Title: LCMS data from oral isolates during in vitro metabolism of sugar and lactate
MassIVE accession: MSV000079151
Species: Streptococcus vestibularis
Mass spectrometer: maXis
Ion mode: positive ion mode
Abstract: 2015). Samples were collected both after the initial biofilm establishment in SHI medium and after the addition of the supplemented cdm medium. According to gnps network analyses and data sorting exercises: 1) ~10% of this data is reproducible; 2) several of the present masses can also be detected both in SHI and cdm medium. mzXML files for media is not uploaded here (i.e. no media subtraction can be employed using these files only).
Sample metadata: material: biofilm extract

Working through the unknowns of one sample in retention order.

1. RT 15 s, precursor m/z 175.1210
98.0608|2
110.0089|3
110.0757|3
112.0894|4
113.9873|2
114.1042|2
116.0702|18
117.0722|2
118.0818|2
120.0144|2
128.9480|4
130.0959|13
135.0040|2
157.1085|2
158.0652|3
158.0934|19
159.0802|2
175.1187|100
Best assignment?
Likely Arginine, NC(N)=NCCCC(N)C(=O)O (C6H14N4O2, [M+H]+). Likely class: Carboxylic acids and derivatives. A better scan would help confirm this. Estimated probability 0.77.
Assigned peaks: 98.0608: C5H8NO+; 114.1042: C5H12N3+; 116.0702: C5H10NO2+ from *CCCC(N)C(=O)O; 130.0959: C5H12N3O+; 157.1085: C6H13N4O+; 158.0934: C6H12N3O2+; 175.1187: C6H15N4O2+ (precursor)
Candidates for C6H14N4O2 [M+H]+, with the chance of each: Arginine, NC(N)=NCCCC(N)C(=O)O: 0.77; not listed: 0.23

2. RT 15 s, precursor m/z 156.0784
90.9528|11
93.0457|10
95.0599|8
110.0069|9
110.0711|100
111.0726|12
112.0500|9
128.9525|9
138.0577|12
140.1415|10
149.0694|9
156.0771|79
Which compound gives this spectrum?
Tentatively histidine, NC(Cc1c[nH]cn1)C(=O)O (C6H9N3O2, [M+H]+). Estimated probability 0.56.
Assigned peaks: 93.0457: C5H5N2+; 95.0599: C5H7N2+; 110.0711: C5H8N3+; 112.0500: C4H6N3O+; 156.0771: C6H10N3O2+ (precursor)
Candidates for C6H9N3O2 [M+H]+, with the chance of each: histidine, NC(Cc1c[nH]cn1)C(=O)O: 0.56; not listed: 0.44

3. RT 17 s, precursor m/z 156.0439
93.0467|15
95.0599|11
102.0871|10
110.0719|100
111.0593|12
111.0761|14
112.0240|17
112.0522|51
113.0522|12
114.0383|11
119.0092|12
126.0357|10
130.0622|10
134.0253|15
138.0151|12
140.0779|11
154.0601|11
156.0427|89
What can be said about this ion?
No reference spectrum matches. No formula scored well. Precursor loses CO2 to 112.0522.

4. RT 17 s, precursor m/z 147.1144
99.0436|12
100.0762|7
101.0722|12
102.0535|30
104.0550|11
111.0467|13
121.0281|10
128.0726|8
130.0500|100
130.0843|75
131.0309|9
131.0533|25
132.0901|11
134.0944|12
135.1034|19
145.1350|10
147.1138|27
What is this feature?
Ion formula probably C6H15N2O2+. A better scan would help confirm this. Some main peaks are unassigned, so the spectrum may be mixed.

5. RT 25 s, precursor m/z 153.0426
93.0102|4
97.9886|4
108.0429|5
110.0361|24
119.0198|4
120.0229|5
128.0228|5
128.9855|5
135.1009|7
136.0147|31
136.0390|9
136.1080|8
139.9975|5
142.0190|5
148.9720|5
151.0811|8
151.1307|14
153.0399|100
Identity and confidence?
Likely formula C5H4N4O2 ([M+H]+, ion C5H5N4O2+).

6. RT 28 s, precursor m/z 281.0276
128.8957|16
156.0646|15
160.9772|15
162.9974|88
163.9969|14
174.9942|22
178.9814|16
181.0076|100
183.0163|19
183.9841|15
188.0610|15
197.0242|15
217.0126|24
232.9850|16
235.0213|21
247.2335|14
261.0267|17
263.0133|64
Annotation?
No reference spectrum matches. No formula scored well. Precursor loses H2O to 263.0133, CH2O2 to 235.0213.

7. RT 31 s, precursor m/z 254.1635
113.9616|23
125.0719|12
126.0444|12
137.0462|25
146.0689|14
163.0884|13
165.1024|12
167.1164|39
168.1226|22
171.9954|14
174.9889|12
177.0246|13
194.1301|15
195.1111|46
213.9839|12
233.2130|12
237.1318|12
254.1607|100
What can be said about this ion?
Composition C11H20N5O2+; not identified further. A better scan would help confirm this.

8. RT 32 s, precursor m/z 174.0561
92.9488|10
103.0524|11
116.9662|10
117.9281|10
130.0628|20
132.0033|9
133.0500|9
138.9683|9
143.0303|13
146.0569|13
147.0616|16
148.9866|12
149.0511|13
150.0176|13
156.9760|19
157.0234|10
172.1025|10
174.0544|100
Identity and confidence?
Ion formula probably C10H8NO2+.

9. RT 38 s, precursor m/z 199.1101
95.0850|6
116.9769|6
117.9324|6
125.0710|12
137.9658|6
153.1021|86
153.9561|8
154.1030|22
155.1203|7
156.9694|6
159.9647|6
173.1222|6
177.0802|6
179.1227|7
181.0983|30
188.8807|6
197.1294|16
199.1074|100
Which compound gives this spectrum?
Likely formula C9H14N2O3 ([M+H]+, ion C9H15N2O3+). A better scan would help confirm this. Estimated probability 0.79.
Assigned peaks: 95.0850: C7H11+; 125.0710: C6H9N2O+; 153.1021: C8H13N2O+; 181.0983: C9H13N2O2+; 199.1074: C9H15N2O3+ (precursor)

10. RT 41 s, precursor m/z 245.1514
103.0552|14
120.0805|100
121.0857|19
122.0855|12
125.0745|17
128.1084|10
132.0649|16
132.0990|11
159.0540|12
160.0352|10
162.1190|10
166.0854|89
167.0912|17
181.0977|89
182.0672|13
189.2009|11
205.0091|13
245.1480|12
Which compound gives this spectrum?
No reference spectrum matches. Formula candidates: C11H21N2O4+ 0.28. Small ions: 132.0649 C5H10NO3+, 128.1084 C7H14NO+.

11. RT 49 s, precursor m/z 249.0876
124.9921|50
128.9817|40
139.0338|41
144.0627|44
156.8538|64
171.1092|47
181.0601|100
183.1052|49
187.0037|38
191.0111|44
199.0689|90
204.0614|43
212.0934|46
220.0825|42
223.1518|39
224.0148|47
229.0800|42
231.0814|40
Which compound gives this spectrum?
Ion formula probably C10H14N2NaO4+. This ion alone may not settle the call.

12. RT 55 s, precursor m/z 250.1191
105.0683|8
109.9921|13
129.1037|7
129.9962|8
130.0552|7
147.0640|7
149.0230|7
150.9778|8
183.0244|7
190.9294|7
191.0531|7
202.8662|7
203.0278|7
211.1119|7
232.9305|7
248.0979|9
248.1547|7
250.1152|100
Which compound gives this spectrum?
Ion formula probably C10H17N3NaO3+. This ion alone may not settle the call.

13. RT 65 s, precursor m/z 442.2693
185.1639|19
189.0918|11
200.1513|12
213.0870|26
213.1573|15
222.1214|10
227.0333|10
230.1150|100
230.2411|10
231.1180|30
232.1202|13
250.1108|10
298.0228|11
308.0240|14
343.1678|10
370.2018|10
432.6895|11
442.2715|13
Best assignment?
Likely formula C20H35N5O6 ([M+H]+, ion C20H36N5O6+). A better scan would help confirm this. Estimated probability 0.88.
Assigned peaks: 185.1639: C10H21N2O+; 189.0918: C12H13O2+; 200.1513: C8H18N5O+; 213.0870: C9H13N2O4+
Candidates for C20H35N5O6 [M+H]+, with the chance of each: CCC(C)C(N)C(=O)NC(C(=O)N1CCCC1C(=O)NC(CC(N)=O)C(=O)O)C(C)C (in silico): 0.08; CC(C)CC(N)C(=O)NC(C(=O)N1CCCC1C(=O)NC(CC(N)=O)C(=O)O)C(C)C (in silico): 0.06; not listed: 0.86

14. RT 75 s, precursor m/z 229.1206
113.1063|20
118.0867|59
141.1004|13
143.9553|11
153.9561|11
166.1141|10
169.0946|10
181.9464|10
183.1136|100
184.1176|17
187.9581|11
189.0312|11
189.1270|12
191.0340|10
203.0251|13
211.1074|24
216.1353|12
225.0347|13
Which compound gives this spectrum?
Tentatively Pyroglutamylvaline, CC(C)C(NC(=O)C1CCC(=O)N1)C(=O)O or a related isomer (C10H16N2O4, [M+H]+). Estimated probability 0.57.
Assigned peaks: 113.1063: C6H13N2+; 118.0867: C5H12NO2+; 141.1004: C7H13N2O+; 183.1136: C9H15N2O2+; 211.1074: C10H15N2O3+
Candidates for C10H16N2O4 [M+H]+, with the chance of each: Pyroglutamylvaline, CC(C)C(NC(=O)C1CCC(=O)N1)C(=O)O: 0.43; not listed: 0.57

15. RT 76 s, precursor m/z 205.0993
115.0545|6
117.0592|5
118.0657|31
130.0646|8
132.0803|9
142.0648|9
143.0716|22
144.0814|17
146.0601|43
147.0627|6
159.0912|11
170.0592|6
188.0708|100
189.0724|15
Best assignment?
Tentatively Tryptophan, NC(Cc1c[nH]c2ccccc12)C(=O)O (C11H12N2O2, [M+H]+). A better scan would help confirm this. Estimated probability 0.69.
Assigned peaks: 115.0545: C9H7+; 118.0657: C8H8N+; 130.0646: C9H8N+; 132.0803: C9H10N+; 142.0648: C10H8N+; 144.0814: C10H10N+; 146.0601: C9H8NO+; 159.0912: C10H11N2+; 170.0592: C11H8NO+; 188.0708: C11H10NO2+
Candidates for C11H12N2O2 [M+H]+, with the chance of each: Tryptophan, NC(Cc1c[nH]c2ccccc12)C(=O)O: 0.69; not listed: 0.31

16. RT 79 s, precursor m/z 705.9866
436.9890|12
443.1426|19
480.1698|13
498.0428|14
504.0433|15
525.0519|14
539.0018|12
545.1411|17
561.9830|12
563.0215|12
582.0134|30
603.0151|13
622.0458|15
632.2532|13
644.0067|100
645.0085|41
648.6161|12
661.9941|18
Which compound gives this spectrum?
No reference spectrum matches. No formula scored well. Precursor loses CO2 to 661.9941.

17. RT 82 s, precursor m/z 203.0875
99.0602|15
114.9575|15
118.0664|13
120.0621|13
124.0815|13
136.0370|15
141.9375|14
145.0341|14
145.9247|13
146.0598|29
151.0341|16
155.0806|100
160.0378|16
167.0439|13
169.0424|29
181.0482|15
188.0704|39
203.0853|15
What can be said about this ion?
Composition C8H15N2O2S+; not identified further. A better scan would help confirm this. Some main peaks are unassigned, so the spectrum may be mixed.

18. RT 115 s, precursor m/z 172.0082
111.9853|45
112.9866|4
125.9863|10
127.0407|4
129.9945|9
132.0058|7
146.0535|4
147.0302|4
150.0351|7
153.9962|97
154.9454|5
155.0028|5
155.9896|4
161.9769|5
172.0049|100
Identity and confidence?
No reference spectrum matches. Formula candidates: C6H6NO3S+ 0.67. If right, neutral C6H5NO3S, [M+H]+. If C6H6NO3S+: fragments: 153.9962 C6H4NO2S+, 129.9945 C4H4NO2S+, 111.9853 C4H2NOS+. Precursor loses H2O to 153.9962, C2H4O2 to 111.9853.

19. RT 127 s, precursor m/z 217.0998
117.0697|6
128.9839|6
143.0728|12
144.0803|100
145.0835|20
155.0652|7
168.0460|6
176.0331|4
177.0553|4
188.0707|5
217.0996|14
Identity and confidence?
Ion formula probably C12H13N2O2+. Estimated probability 0.60.
Assigned peaks: 117.0697: C9H9+; 144.0803: C10H10N+; 168.0460: C11H6NO+; 188.0707: C11H10NO2+

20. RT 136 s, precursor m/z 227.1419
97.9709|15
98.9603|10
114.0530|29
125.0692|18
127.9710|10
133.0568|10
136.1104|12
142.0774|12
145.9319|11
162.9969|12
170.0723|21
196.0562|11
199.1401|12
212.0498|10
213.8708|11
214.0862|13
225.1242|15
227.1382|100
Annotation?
Ion formula probably C11H19N2O3+. A better scan would help confirm this.

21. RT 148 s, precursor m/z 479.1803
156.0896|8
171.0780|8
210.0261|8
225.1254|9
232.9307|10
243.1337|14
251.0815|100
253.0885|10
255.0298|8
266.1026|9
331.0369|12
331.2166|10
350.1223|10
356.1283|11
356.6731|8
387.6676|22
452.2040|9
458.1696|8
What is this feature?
Ion formula probably C20H32N4NaO4S2+. This ion alone may not settle the call. Estimated probability 0.63.

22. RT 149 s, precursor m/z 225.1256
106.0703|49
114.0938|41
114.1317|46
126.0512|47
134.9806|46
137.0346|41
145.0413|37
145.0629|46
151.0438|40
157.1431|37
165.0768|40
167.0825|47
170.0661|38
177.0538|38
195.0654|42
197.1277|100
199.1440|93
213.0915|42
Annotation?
Ion formula probably C11H17N2O3+. This ion alone may not settle the call. Some main peaks are unassigned, so the spectrum may be mixed.

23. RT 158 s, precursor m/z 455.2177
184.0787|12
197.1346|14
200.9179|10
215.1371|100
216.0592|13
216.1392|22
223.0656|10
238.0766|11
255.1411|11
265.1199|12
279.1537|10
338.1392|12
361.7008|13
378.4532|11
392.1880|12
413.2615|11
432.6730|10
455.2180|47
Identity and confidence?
Ion formula probably C20H31N4O8+. A better scan would help confirm this. Estimated probability 0.65.
Assigned peaks: 215.1371: C10H19N2O3+; 216.0592: C7H10N3O5+; 223.0656: C5H11N4O6+; 255.1411: C10H23O7+; 279.1537: C11H23N2O6+; 455.2180: C20H31N4O8+ (precursor)
Candidates for C20H30N4O8 [M+H]+, with the chance of each: CC(C)C(NC(=O)C1CCCN1C(=O)C(CCC(=O)O)NC(=O)C1CCC(=O)N1)C(=O)O (in silico): 0.12; not listed: 0.88

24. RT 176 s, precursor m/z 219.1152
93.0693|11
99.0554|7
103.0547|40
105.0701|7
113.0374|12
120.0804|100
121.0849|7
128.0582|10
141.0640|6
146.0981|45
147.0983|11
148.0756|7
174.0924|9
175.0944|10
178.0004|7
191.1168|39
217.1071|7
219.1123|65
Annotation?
Ion formula probably C12H15N2O2+. Likely class: Carboxylic acids and derivatives. Estimated probability 0.66.
Assigned peaks: 93.0693: C7H9+; 99.0554: C4H7N2O+; 103.0547: C8H7+; 105.0701: C8H9+; 113.0374: C9H5+; 120.0804: C8H10N+; 141.0640: C6H9N2O2+; 148.0756: C9H10NO+; 174.0924: C11H12NO+; 191.1168: C11H15N2O+

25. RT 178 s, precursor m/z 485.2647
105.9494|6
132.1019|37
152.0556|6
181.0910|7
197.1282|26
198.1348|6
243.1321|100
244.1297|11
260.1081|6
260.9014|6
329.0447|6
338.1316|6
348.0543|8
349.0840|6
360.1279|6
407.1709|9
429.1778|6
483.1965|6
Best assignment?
Ion formula probably C22H37N4O8+. This ion alone may not settle the call. Estimated probability 0.69.
Assigned peaks: 132.1019: C6H14NO2+; 152.0556: C4H10NO5+; 181.0910: C4H13N4O4+; 197.1282: C10H17N2O2+; 244.1297: C10H18N3O4+; 338.1316: C15H20N3O6+
